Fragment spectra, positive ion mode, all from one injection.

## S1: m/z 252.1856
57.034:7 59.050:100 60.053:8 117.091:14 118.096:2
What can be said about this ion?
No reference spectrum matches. No confident formula. By mass alone: 59.050 C3H7O+. tR 148 s.

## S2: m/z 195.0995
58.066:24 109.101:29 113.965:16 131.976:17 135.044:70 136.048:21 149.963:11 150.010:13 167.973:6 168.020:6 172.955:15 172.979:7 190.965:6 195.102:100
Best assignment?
Ion C11H15O3+, likely [M+H]+ of C11H14O3; structure open. tR 170 s.

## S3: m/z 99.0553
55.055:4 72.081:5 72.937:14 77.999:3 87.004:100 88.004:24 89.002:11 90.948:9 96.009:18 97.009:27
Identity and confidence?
Composition C4H7N2O+; not identified further. This scan alone may not settle the call. Some main peaks are unassigned, so the spectrum may be mixed. tR 4 s.

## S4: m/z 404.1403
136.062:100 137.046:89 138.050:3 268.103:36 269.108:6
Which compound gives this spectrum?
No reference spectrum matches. No confident formula. tR 27 s.

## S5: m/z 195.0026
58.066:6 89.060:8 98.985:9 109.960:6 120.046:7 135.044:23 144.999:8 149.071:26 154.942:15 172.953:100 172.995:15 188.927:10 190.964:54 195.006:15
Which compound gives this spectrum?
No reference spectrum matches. No confident formula. tR 51 s.

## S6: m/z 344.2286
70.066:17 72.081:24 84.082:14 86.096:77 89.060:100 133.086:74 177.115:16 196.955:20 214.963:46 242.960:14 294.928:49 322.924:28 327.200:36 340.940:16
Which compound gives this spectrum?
Ion formula probably C14H34NO8+. tR 108 s.
Peak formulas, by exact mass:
327.200 = C14H31O8+ loss of NH3
177.115 = C11H15NO+•
133.086 = C6H13O3+
89.060 = C4H9O2+

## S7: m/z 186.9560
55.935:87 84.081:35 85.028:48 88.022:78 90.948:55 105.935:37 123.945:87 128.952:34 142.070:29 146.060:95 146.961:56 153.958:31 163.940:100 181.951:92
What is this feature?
Likely inorganic or metal-containing ion. This scan alone may not settle the call. tR 101 s.

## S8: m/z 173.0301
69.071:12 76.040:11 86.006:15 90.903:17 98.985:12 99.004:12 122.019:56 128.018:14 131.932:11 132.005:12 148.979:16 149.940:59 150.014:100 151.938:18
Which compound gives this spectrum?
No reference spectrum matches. No confident formula. tR 107 s.

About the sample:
Sample origin: Mus musculus
Mass spectrometer: Q-Exactive
Preparation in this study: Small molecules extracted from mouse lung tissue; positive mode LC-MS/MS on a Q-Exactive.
This injection: setting: On counter; material: lung tissue; method: positive mode LC-MS/MS, Q-Exactive; genotype: LDLR knockout; treatment: air control; time: 4 weeks; latitude and longitude as deposited: 32.84 N, 117.26 W; medium: high-fat diet
Title: Mouse Lung Tissue Extract
Accession: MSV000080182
